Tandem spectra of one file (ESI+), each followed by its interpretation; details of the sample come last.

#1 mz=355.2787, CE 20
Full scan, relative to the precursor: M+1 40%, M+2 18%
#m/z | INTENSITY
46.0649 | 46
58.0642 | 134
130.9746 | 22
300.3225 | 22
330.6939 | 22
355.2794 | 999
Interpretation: By mass alone: 58.0642 C3H8N+, 46.0649 C2H8N+. No confident formula. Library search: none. RT 1223 s.

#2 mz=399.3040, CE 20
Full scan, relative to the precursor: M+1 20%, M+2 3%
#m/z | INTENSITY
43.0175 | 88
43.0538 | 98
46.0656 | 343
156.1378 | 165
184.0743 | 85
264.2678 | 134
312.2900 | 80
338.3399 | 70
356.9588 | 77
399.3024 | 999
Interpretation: By mass alone: 43.0538 C3H7+, 43.0175 C2H3O+. No confident formula. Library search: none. RT 1224 s.

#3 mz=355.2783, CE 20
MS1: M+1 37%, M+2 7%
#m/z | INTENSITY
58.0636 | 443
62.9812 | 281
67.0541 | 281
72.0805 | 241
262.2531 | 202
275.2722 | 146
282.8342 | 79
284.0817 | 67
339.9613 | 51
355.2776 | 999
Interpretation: By mass alone: 72.0805 C4H10N+, 67.0541 C5H7+. No confident formula. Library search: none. RT 1224 s.

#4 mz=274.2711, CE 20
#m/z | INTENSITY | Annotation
41.9583 | 18 | 
43.0531 | 119 | C3H7+
44.0492 | 109 | C2H6N+
55.0540 | 51 | C4H7+
88.0747 | 137 | C4H10NO+ (loss of C12H26O)
247.2512 | 18 | 
256.2632 | 172 | 
274.2708 | 999 | C16H36NO2+ precursor
Interpretation: The ion is C16H36NO2+. (p = 1.00). RT 1224 s.

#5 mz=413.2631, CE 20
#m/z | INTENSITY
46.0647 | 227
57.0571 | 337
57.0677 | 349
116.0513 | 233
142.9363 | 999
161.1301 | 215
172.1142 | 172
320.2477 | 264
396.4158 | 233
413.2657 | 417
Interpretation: By mass alone: 46.0647 C2H8N+. No confident formula. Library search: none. The spectrum may be mixed. RT 1224 s.

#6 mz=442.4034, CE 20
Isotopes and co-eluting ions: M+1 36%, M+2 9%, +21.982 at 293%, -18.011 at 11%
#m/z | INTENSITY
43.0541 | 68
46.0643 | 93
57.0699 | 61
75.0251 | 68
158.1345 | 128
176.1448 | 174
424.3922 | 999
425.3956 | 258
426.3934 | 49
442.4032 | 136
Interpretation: By mass alone: 57.0699 C4H9+, 46.0643 C2H8N+, 43.0541 C3H7+. No confident formula. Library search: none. RT 1225 s.

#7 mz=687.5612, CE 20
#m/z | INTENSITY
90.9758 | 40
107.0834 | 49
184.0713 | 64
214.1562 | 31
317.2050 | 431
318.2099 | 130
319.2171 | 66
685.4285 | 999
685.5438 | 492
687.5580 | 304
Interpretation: Tentative composition C45H76NaO3+. The call may need more than this one scan. Much of the strong signal is not assigned to this ion. The spectrum may be mixed. RT 1225 s.

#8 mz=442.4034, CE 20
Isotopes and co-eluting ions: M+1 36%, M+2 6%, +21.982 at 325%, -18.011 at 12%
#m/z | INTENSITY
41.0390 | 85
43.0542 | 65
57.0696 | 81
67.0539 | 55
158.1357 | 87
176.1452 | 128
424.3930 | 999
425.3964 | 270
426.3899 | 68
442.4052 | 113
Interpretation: Neutral losses: H2O to 424.3930. Ranked ion formulas (unconfirmed): C27H56NOS+ 0.57. The first would be C27H55NOS as [M+H]+. Assuming C27H56NOS+: main product ions: 424.3930 C27H54NS+, 176.1452 C9H22NS+, 67.0539 C5H7+, 57.0696 C4H9+, 43.0542 C3H7+, 41.0390 C3H5+. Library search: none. RT 1225 s.

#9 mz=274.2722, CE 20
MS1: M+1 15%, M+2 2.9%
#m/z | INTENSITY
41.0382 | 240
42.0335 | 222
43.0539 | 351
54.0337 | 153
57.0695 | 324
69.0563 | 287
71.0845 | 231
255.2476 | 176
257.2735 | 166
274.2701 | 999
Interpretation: Ranked ion formulas (unconfirmed): C16H36NO2+ 0.51. The first would be C16H35NO2 as [M+H]+. Assuming C16H36NO2+: main product ions: 71.0845 C5H11+, 57.0695 C4H9+, 54.0337 C3H4N+, 43.0539 C3H7+, 42.0335 C2H4N+, 41.0382 C3H5+. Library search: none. RT 1225 s.

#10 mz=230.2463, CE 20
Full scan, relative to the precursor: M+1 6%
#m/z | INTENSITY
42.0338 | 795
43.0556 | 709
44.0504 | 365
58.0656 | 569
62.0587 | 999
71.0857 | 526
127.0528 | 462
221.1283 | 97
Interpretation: No confident formula. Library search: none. RT 1225 s.

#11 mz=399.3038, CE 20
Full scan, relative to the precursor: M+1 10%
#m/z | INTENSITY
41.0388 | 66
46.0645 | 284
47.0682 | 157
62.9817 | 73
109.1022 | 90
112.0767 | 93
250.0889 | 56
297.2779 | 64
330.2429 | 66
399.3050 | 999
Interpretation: By mass alone: 46.0645 C2H8N+, 41.0388 C3H5+. No confident formula. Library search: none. RT 1225 s.

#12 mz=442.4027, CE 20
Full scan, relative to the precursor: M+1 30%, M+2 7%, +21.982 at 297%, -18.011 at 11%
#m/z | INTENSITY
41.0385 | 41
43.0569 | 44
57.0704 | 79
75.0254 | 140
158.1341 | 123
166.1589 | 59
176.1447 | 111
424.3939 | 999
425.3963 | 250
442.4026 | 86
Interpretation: Neutral losses: H2O to 424.3939. Ranked ion formulas (unconfirmed): C27H56NOS+ 0.16. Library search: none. RT 1226 s.

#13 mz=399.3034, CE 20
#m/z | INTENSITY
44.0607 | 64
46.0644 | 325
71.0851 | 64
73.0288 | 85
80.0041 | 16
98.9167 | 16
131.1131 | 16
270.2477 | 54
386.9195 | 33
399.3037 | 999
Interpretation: By mass alone: 71.0851 C5H11+, 46.0644 C2H8N+. No confident formula. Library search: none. RT 1226 s.

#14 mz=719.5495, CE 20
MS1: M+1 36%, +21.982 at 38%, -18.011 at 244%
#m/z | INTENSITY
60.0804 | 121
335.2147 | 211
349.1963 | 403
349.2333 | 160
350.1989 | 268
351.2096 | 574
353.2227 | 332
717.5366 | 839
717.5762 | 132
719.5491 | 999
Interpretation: By mass alone: 60.0804 C3H10N+. No confident formula. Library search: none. RT 1227 s.

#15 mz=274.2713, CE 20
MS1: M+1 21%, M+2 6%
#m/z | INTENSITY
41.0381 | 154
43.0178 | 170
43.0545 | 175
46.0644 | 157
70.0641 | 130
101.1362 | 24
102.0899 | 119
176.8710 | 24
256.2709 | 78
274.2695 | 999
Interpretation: By mass alone: 70.0641 C4H8N+, 46.0644 C2H8N+, 43.0178 C2H3O+, 41.0381 C3H5+. No confident formula. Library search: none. RT 1227 s.

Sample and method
Organism: Homo sapiens
Mass spectrometer: Bruker TIMS tof MS
Preparation in this study: Urine centrifuged, passed through 10 kDa FASP membrane (filtrate and residue collected) or left untreated, water-diluted; reversed-phase C18 LC, Bruker timsTOF/QTOF, positive mode, auto-MS/MS.
Sample: material: urine; extract: FASP residue (concentrate); chromatography: Reversed phase; Bruker Intensity Solo 1.8 C18-2 (2.1 × 100 mm 1.8 μm 90 Å)
Study: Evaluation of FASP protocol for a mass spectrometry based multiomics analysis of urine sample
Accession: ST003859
